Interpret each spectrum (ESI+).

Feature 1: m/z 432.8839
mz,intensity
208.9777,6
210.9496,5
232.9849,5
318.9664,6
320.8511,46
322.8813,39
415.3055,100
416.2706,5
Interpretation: Likely inorganic or metal-containing ion. This scan alone may not settle the call. Confidence 0.74. RT = 1850 s

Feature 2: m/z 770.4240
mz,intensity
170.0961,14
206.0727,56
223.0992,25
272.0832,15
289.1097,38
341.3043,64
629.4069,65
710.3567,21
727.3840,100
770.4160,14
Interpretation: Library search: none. No formula scored well. Mass differences fit C2H8NO4P to 629.4069. By mass alone: 170.0961 C12H12N+. RT = 1870 s

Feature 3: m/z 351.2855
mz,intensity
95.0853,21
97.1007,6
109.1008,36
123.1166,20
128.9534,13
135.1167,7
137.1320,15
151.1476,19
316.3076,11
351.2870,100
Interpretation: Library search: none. No formula scored well. By mass alone: 151.1476 C11H19+, 137.1320 C10H17+, 135.1167 C10H15+, 123.1166 C9H15+, 109.1008 C8H13+, 97.1007 C7H13+, 95.0853 C7H11+. RT = 1890 s

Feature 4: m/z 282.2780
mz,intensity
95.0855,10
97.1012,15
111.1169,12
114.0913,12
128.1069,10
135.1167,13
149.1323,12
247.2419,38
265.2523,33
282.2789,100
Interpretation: A weak lead: FA 18:1 amide, C18H35NO, [M+H]+. Confidence 0.50. RT = 1828 s.
Peak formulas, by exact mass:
95.0855 C7H11+
97.1012 C7H13+
111.1169 C8H15+
114.0913 C6H12NO+
128.1069 C7H14NO+
135.1167 C10H15+
149.1323 C11H17+
247.2419 C18H31+ loss of H2O + NH3
265.2523 C18H33O+ loss of NH3
282.2789 C18H36NO+ precursor

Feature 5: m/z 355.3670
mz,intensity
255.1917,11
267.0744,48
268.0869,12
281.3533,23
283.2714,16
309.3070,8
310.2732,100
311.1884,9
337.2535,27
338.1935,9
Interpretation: Likely siloxane background ion. This scan alone may not settle the call. Confidence 0.93. RT = 1848 s

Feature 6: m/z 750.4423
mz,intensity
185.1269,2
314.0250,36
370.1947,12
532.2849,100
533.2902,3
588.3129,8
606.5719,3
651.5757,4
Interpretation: Best ion formula, uncertain: C44H61N3NaO6+. This scan alone may not settle the call. RT = 1865 s

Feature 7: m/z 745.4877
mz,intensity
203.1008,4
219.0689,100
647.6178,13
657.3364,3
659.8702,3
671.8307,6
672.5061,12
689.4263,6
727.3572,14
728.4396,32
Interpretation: Best ion formula, uncertain: C44H65N4O6+. This ion alone may not settle the call. RT = 1858 s

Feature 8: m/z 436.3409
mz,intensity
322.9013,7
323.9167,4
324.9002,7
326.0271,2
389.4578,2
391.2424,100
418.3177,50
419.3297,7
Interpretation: Best ion formula, uncertain: C26H46NO4+. This scan alone may not settle the call. Some main peaks are unassigned, so the spectrum may be mixed. RT = 1855 s

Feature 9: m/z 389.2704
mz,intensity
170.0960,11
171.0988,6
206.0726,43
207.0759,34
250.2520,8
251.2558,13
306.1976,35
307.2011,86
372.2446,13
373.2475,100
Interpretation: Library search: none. No formula scored well. Mass differences fit NH3 to 372.2446. By mass alone: 170.0960 C12H12N+. RT = 1824 s

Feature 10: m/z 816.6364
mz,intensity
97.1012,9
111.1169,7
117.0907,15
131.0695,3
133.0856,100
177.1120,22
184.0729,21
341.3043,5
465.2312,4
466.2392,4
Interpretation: C42H90NO13+; most likely C42H86O13 as [M+NH4]+. No structure assigned. Class: Organooxygen compounds. Confidence 0.90. RT = 1838 s.
Ranked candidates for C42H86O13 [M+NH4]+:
49% CCCCCCCCCCCCCCCCCCOCCOCCOCCOCCOCCOCCOCCOCCOCCOCCOCCOCCO
51% other
Peak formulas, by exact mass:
97.1012 C7H13+
111.1169 C8H15+
117.0907 C6H13O2+
133.0856 C6H13O3+
177.1120 C8H17O4+
184.0729 C9H12O4+•
341.3043 C21H41O3+

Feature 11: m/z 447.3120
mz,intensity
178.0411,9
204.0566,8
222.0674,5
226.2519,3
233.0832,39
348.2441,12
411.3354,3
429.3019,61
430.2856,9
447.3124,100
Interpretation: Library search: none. Formula candidates: C27H44ClN2O+ (95% of fragment height). Mass differences fit NH3 to 430.2856, H2O to 429.3019. RT = 1837 s

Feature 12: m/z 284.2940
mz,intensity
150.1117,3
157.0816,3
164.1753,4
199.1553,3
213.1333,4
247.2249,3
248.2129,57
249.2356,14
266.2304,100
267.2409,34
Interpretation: Best ion formula, uncertain: C18H38NO+. Some main peaks are unassigned, so the spectrum may be mixed. RT = 1836 s

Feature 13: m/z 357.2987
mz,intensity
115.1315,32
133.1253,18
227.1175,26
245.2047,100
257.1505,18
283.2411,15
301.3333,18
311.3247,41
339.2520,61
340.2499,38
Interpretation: Best ion formula, uncertain: C21H41O4+. This scan alone may not settle the call. Some main peaks are unassigned, so the spectrum may be mixed. RT = 1851 s

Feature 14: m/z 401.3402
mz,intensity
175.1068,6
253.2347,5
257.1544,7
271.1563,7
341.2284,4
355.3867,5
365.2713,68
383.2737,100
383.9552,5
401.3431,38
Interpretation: The ion is C27H45O2+. This scan alone may not settle the call. Some main peaks are unassigned, so the spectrum may be mixed. RT = 1845 s

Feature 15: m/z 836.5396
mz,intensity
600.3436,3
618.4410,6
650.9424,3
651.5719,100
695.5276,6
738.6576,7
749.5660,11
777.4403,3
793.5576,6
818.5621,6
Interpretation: The ion is C46H79NO10P+. Class: Glycerophospholipids. This scan alone may not settle the call. Confidence 0.98. RT = 1888 s.
Peak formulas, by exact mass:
651.5719 C44H75O3+

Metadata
Organism: Mus musculus
MS platform: LTQ Orbitrap Velos
Material: brain cortex
Treatment: mock (PBS)
Method: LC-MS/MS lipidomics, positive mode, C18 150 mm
Strain: C57BL/6J
Time: 4 days
Extract: MPLEx chloroform/methanol, lipid phase
Data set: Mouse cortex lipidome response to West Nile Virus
Tags: omics, lipidomics, WNV
